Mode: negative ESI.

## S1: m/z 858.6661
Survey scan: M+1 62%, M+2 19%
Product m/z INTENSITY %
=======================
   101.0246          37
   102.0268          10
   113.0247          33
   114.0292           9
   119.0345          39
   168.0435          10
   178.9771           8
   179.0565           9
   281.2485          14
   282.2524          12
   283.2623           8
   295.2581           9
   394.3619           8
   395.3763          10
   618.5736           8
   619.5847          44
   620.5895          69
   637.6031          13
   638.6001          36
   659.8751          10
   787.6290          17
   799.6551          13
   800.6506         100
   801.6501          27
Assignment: Fragment formulas: 119.0345 C4H7O4-, 113.0247 C5H5O3-, 101.0246 C4H5O3-. Tentative composition C48H92NO11-. tR 1007 s. Energy setting: 30.

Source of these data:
Source: Caenorhabditis elegans
MS platform: Thermo Orbitrap ID-X Tribrid
Study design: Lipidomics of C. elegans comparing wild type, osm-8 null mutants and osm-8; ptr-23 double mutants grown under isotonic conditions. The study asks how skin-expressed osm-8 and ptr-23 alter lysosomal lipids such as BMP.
Sample metadata: time: day 1 adult; genotype: wild type; method: negative mode lipidomics, C18; medium: NGM plates with OP50, 51 mM NaCl; material: whole worms (day 1 adults)
Dataset: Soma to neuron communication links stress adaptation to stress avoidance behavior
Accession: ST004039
